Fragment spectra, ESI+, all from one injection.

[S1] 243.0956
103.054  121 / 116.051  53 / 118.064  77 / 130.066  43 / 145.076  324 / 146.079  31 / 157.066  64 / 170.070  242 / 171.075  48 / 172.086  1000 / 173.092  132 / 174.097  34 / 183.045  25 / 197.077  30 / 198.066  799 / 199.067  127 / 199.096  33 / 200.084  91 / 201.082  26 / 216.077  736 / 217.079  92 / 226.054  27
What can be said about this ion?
Likely formula C11H10N6O ([M+H]+, ion C11H11N6O+). Confidence 0.71. tR 1.8 min.
Fragment ions: 116.051: C8H6N+ | 118.064: C8H8N+ | 145.076: C9H9N2+ | 170.070: C10H8N3+ | 172.086: C10H10N3+

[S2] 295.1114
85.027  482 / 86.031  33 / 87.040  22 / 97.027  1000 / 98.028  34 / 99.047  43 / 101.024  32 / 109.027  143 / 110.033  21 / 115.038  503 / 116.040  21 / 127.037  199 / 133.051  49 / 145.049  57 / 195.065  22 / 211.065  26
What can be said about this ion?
Best ion formula, uncertain: C10H19N2O8+. Confidence 0.73. tR 2.8 min.
Structure candidates for C10H15NO8 [M+NH4]+, most likely first: 40% O=C1CCC(=O)N1OC1OC(CO)C(O)C(O)C1O | 5% N#CC(CC(=O)O)OC1OC(CO)C(O)C(O)C1O (in silico) | 55% something else
Fragment ions: 85.027: C4H5O2+ | 97.027: C5H5O2+ | 109.027: C6H5O2+ | 115.038: C5H7O3+ | 133.051: C5H9O4+ | 145.049: C6H9O4+

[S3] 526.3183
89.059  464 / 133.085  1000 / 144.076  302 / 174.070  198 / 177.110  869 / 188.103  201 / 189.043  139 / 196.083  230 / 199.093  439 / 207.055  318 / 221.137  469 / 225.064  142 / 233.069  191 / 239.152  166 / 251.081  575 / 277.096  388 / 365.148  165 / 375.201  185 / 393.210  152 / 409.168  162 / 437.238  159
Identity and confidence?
Likely formula C29H45NO6 ([M+Na]+, ion C29H45NNaO6+). Likely class: Steroids and steroid derivatives. This ion alone may not settle the call. Confidence 0.82. tR 3.2 min.
Fragment ions: 188.103: C10H15NNaO+ | 196.083: C6H14NO6+ | 199.093: C8H16NaO4+

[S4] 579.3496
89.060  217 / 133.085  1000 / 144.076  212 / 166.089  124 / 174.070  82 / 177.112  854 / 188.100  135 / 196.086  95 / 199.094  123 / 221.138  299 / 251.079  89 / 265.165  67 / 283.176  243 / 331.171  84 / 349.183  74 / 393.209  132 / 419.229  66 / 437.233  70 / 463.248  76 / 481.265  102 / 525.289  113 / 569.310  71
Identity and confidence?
Best ion formula, uncertain: C33H47N4O5+. This scan alone may not settle the call. Confidence 0.51. tR 3.3 min.
Fragment ions: 144.076: C5H10N3O2+ | 196.086: C12H10N3+ | 265.165: C13H21N4O2+ | 283.176: C13H23N4O3+ | 331.171: C23H23O2+ | 437.233: C27H33O5+

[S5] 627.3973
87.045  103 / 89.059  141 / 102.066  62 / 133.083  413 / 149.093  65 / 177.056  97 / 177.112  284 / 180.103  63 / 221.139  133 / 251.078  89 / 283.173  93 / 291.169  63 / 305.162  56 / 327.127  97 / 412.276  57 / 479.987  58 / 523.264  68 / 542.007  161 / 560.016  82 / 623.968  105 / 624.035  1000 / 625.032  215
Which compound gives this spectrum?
Likely formula C30H58O13 ([M+H]+, ion C30H59O13+). Some main peaks are unassigned, so the spectrum may be mixed. tR 3.4 min.

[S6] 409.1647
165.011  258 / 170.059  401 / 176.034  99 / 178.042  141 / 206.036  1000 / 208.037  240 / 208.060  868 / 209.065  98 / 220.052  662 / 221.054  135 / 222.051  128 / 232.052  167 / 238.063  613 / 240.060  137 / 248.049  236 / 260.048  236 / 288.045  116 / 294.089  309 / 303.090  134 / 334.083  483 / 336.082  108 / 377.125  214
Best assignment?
Likely metal adduct ion. Confidence 0.66. tR 3.6 min.

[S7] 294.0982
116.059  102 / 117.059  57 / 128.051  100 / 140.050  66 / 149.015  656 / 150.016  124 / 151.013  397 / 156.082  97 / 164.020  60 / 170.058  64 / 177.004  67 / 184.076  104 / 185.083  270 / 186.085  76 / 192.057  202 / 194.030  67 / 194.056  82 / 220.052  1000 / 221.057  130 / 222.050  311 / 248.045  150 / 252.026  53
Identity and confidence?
Best ion formula, uncertain: C14H17ClN3O2+. Confidence 0.51. tR 3.6 min.
Fragment ions: 140.050: C10H6N+ | 149.015: C9H6Cl+ | 156.082: C11H10N+ | 170.058: C11H8NO+ | 184.076: C12H10NO+ | 185.083: C9H14ClN2+ | 192.057: C11H11ClN+ | 220.052: C12H11ClNO+ | 248.045: C13H11ClNO2+

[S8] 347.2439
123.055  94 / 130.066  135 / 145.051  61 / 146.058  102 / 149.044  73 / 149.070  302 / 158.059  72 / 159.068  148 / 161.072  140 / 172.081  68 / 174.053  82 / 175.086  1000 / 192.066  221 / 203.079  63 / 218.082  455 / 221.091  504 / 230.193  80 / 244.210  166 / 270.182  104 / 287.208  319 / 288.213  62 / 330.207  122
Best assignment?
Probably not a sample metabolite as such: calcium adduct ion, CaC15H37N3O3+. Confidence 0.61. tR 4.8 min.

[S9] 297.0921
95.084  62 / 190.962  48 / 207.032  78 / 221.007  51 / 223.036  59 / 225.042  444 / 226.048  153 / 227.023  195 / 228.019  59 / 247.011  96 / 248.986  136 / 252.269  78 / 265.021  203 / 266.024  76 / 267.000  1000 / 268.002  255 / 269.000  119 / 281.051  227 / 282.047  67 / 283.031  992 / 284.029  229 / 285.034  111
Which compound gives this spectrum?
Likely siloxane background ion. Confidence 0.95. tR 6.2 min.

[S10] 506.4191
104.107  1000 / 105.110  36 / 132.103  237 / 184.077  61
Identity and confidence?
Best ion formula, uncertain: C31H56NO4+. This ion alone may not settle the call. Confidence 0.58. tR 7.6 min.
Fragment ions: 104.107: C5H14NO+ | 132.103: C6H14NO2+ | 184.077: C12H10NO+

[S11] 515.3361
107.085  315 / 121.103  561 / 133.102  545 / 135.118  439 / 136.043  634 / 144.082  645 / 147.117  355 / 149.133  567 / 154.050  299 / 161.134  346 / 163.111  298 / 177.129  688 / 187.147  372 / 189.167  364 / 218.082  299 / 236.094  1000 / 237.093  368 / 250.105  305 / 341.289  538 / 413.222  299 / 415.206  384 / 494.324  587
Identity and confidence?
Composition C29H48NaO6+; not identified further. This scan alone may not settle the call. tR 7.8 min.

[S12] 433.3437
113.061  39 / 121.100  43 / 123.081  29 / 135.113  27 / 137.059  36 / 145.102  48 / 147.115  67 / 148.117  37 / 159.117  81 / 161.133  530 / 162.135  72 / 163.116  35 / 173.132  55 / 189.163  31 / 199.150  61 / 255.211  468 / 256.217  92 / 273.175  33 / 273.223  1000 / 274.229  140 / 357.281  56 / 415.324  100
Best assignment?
Best ion formula, uncertain: C29H46NaO+. This ion alone may not settle the call. Confidence 0.68. tR 8.1 min.
Fragment ions: 145.102: C11H13+ | 159.117: C12H15+ | 161.133: C12H17+ | 173.132: C13H17+ | 199.150: C15H19+ | 273.223: C19H29O+

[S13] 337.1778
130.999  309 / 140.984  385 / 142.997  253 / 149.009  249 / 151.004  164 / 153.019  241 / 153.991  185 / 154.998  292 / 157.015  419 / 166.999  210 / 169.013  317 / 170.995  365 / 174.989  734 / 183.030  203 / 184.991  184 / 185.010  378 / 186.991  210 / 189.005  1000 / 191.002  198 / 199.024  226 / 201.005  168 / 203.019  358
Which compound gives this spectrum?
Likely metal adduct ion. This scan alone may not settle the call. Confidence 0.60. tR 10.8 min.

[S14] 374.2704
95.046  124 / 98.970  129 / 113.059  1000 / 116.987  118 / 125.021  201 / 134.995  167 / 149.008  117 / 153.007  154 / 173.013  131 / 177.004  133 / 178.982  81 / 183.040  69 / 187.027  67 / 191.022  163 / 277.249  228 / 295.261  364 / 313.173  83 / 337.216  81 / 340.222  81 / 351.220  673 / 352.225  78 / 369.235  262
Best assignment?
Composition C23H36NO3+; not identified further. This ion alone may not settle the call. Some main peaks are unassigned, so the spectrum may be mixed. tR 11.2 min.

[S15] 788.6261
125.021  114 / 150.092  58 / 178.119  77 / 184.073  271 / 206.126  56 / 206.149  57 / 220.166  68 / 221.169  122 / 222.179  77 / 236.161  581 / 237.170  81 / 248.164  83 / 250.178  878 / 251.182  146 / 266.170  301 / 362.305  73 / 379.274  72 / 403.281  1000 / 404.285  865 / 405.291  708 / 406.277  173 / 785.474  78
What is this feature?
Likely the lipid PC 36:1 (C44H86NO8P, [M+H]+). Confidence 0.72. tR 11.6 min.
Fragment ions: 150.092: C9H12NO+ | 184.073: C5H15NO4P+ | 237.170: C11H25O5+ | 248.164: C15H22NO2+ | 250.178: C15H24NO2+ | 362.305: C23H40NO2+ | 403.281: C25H39O4+

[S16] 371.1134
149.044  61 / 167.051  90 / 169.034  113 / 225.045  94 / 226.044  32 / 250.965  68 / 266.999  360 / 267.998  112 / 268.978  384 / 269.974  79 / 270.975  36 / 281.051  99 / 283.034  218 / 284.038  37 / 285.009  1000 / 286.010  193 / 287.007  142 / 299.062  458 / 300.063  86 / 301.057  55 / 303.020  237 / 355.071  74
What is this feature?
Likely siloxane background ion. Confidence 0.95. tR 11.8 min.

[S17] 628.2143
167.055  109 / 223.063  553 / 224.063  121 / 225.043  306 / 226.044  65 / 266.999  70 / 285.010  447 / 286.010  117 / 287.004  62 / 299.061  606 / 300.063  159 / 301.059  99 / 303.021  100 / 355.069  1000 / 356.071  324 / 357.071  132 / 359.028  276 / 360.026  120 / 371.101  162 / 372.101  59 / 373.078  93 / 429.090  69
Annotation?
Likely siloxane background ion. Confidence 0.95. tR 13.2 min.

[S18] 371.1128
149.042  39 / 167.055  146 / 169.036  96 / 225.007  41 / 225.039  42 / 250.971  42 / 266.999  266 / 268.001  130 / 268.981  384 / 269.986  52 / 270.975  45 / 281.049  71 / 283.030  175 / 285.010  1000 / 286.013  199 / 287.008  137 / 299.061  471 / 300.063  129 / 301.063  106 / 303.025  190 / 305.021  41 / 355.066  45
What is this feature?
Likely siloxane background ion. Confidence 0.95. tR 13.2 min.

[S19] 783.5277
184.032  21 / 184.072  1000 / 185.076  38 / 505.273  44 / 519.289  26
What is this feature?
Tentatively the lipid PC 34:6;O (C42H72NO9P, [M+NH4]+). This scan alone may not settle the call. Confidence 0.60. tR 14.2 min.
Fragment ions: 184.072: C5H15NO4P+

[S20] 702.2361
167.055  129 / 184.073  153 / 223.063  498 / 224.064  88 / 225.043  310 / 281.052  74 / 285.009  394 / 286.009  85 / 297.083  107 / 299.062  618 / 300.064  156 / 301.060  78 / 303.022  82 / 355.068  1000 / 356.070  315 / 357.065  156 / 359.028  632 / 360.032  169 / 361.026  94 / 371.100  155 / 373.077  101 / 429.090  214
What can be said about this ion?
Likely siloxane background ion. Confidence 0.95. tR 14.4 min.

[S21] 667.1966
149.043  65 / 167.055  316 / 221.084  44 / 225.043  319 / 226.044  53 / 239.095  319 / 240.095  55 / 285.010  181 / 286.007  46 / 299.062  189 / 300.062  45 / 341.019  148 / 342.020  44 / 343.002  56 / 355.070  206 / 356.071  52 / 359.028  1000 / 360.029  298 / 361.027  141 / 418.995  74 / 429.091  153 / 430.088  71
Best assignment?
Likely siloxane background ion. Confidence 0.95. tR 14.4 min.

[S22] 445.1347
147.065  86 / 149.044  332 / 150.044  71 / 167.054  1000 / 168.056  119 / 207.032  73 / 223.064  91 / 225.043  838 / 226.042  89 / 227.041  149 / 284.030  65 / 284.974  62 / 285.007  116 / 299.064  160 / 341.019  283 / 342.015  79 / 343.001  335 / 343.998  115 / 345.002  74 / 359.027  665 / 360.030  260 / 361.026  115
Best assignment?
Likely siloxane background ion. Confidence 0.95. tR 14.4 min.

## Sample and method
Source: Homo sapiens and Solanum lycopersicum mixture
Instrument: maXis
Preparation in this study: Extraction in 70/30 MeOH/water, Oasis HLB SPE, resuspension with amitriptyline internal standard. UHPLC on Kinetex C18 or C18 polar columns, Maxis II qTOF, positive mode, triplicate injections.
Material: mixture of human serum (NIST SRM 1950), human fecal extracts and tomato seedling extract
Serum percent: 25
Extract: 70/30 methanol/water, SPE Oasis HLB
Project: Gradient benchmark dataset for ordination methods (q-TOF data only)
